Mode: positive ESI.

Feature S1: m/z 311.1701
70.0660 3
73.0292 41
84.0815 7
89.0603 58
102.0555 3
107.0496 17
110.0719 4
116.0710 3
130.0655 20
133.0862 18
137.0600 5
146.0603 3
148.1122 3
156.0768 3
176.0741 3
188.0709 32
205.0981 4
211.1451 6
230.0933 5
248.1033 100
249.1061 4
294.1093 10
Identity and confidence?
Best ion formula, uncertain: C13H27O8+. The call may need more than this one scan. tR 9.7 min.

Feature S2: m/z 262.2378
70.0659 2
88.0763 6 C4H10NO+
101.0602 1
102.0919 4 C5H12NO+
130.0655 7
131.0689 8
157.0763 13
169.0863 2
175.0870 7
200.2012 58 C12H26NO+
201.2047 2
202.1075 2
203.0824 2
221.0926 4
234.1240 3
244.2275 4 C14H30NO2+
262.2379 100 precursor
What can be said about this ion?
[M+H]+ of C14H31NO3; best candidate, uncertain: 2-[2-(2-hydroxyethoxy)ethyl-octylamino]ethanol, CCCCCCCCN(CCO)CCOCCO. Class: Organonitrogen compounds. This scan alone may not settle the call. tR 9.8 min.
Candidates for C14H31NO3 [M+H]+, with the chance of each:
- 64% 2-[2-(2-hydroxyethoxy)ethyl-octylamino]ethanol, CCCCCCCCN(CCO)CCOCCO
- 36% none of these

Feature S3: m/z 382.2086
60.0566 14
70.0660 53 C4H8N+
72.0816 16 C4H10N+
80.0503 12 C5H6N+
84.0815 23 C5H10N+
86.0972 14 C5H12N+
110.0718 30 C5H8N3+
112.0874 26 C5H10N3+
116.0710 31 C5H10NO2+
136.1124 64 C9H14N+
152.0570 13 C5H6N5O+
158.0928 19 C6H12N3O2+
175.1194 100 C6H15N4O2+
206.1294 67 C11H16N3O+
207.1135 23 C11H15N2O2+
279.1708 19 C15H23N2O3+
293.1040 40
305.1502 19 C16H21N2O4+
321.1923 9 C16H25N4O3+
336.1099 19
338.2191 46 C16H28N5O3+
382.2089 43 precursor
What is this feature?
Best ion formula, uncertain: C17H28N5O5+. The call may need more than this one scan. tR 9.7 min.
Candidates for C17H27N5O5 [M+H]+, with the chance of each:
- 10% CC(=O)N1CCCC1C(=O)NC(C)C(=O)NCC(=O)N1CCCC1C(N)=O (in silico)
- 90% none of these

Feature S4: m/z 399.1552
70.0660 5 C4H8N+
72.0816 5 C4H10N+
84.0815 6 C5H10N+
86.0971 3
116.0710 3
144.0810 3
146.0603 6 C9H8NO+
159.0919 2
165.0550 18 C9H9O3+
188.0709 100 C11H10NO2+
189.0746 3
195.0656 17 C10H11O4+
205.0977 22 C11H13N2O2+
What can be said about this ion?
Best ion formula, uncertain: C19H24N2NaO6+. Another ion of the same compound would help confirm this. tR 9.7 min.

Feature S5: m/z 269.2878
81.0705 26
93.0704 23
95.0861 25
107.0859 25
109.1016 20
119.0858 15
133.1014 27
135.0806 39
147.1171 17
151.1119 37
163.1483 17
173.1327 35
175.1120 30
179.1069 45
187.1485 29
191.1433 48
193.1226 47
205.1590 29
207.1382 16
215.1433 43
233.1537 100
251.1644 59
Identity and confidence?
No annotation. tR 9.8 min.

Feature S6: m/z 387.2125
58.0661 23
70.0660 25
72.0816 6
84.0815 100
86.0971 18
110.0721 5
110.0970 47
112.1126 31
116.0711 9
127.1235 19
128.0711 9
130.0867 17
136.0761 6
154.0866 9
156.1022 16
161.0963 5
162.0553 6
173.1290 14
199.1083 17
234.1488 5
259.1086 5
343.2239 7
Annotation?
Formula candidates: C18H31N2O7+ 0.42. Low-mass fragments fit 128.0711 C6H10NO2+, 127.1235 C7H15N2+, 116.0711 C5H10NO2+, 112.1126 C7H14N+, 110.0970 C7H12N+, 86.0971 C5H12N+, 84.0815 C5H10N+, 72.0816 C4H10N+, 70.0660 C4H8N+, 58.0661 C3H8N+. tR 9.8 min.

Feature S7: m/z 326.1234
84.0451 19 C4H6NO+
102.0555 26 C4H8NO2+
130.0502 36 C5H8NO3+
137.0599 89 C8H9O2+
148.0606 65 C5H10NO4+
164.0934 9 C6H14NO4+
179.0705 60 C10H11O3+
182.0497 60
208.0290 100
312.0653 2
Best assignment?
C15H20NO7+; most likely C15H19NO7 as [M+H]+. No structure assigned. tR 9.7 min.
Candidates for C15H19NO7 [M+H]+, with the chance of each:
- 10% COc1cc(CCC(=O)NC(CCC(=O)O)C(=O)O)ccc1O (in silico)
- 5% COc1ccc(CCC(=O)NC(CCC(=O)O)C(=O)O)cc1O (in silico)
- 85% none of these

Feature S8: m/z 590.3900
151.1120 3
193.1228 4
203.1436 2
215.1434 2
233.1539 14 C15H21O2+
251.1646 18 C15H23O3+
269.1750 100 C15H25O4+
270.1786 2
Identity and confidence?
Best ion formula, uncertain: C30H56NO10+. Another ion of the same compound would help confirm this. tR 9.8 min.

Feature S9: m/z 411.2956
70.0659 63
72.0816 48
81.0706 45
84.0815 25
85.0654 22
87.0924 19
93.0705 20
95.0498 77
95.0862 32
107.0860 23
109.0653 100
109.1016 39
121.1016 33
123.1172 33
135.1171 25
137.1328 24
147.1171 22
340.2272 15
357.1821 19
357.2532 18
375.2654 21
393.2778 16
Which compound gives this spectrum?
Low-mass fragments fit 147.1171 C11H15+, 137.1328 C10H17+, 135.1171 C10H15+, 123.1172 C9H15+, 121.1016 C9H13+, 109.1016 C8H13+, 109.0653 C7H9O+, 107.0860 C8H11+, 95.0862 C7H11+, 95.0498 C6H7O+, 93.0705 C7H9+, 87.0924 C4H11N2+, 85.0654 C5H9O+, 84.0815 C5H10N+, 81.0706 C6H9+, 72.0816 C4H10N+, 70.0659 C4H8N+. tR 9.7 min.

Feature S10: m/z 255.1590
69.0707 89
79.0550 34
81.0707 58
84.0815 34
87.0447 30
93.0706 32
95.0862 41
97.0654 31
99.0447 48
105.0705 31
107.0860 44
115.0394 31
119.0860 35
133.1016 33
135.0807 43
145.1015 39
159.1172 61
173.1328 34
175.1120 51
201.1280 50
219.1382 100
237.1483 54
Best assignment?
Precursor loses H2O to 237.1483, 2 H2O to 219.1382, 3 H2O to 201.1280. Low-mass fragments fit 133.1016 C10H13+, 119.0860 C9H11+, 115.0394 C5H7O3+, 107.0860 C8H11+, 105.0705 C8H9+, 99.0447 C5H7O2+, 97.0654 C6H9O+, 95.0862 C7H11+, 93.0706 C7H9+, 87.0447 C4H7O2+, 84.0815 C5H10N+, 81.0707 C6H9+, 79.0550 C6H7+, 69.0707 C5H9+. tR 9.7 min.

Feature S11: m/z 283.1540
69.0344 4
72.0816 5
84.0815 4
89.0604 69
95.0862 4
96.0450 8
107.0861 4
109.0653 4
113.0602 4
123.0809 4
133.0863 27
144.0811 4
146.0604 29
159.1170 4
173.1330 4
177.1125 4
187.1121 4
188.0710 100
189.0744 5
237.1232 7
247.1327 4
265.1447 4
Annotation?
C15H23O5+; most likely C15H22O5 as [M+H]+. No structure assigned. Some main peaks are unassigned, so the spectrum may be mixed. tR 9.7 min.

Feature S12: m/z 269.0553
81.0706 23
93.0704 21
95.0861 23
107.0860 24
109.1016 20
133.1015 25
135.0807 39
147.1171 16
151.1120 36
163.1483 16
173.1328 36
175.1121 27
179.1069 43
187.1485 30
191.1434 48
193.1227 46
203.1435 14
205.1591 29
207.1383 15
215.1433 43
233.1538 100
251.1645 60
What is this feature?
Not annotated. tR 9.8 min.

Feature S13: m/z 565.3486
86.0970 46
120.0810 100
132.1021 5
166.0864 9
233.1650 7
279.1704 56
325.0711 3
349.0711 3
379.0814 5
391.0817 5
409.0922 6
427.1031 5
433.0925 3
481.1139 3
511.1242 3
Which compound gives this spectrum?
Formula candidates: C30H49N2O8+ 0.23. Low-mass fragments fit 120.0810 C8H10N+, 86.0970 C5H12N+. tR 9.7 min.

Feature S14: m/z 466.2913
70.0659 3
84.0814 4
86.0971 4 C5H12N+
110.0717 33 C5H8N3+
114.0666 3
116.0710 2
120.0813 5 C8H10N+
156.0769 100 C6H10N3O2+
420.2859 4
448.2818 7 C24H38N3O5+
466.2925 70 precursor
What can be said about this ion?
C24H40N3O6+; most likely C24H39N3O6 as [M+H]+. No structure assigned. tR 9.7 min.

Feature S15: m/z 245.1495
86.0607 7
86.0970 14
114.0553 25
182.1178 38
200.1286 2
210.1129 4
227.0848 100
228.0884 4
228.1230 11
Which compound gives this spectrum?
Best ion formula, uncertain: C11H21N2O4+. This scan alone may not settle the call. Some main peaks are unassigned, so the spectrum may be mixed. tR 9.7 min.

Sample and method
Organism: Mus musculus
Acquired on: Q-Exactive
Preparation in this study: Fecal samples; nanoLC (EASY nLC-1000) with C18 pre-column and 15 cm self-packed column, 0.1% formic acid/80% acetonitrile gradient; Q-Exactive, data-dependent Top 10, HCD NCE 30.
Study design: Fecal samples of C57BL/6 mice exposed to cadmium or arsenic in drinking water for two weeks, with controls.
Sample metadata: time: 2 weeks exposure; material: feces; medium: drinking water; method: nanoLC Q-Exactive positive DDA; strain: C57BL/6
Project: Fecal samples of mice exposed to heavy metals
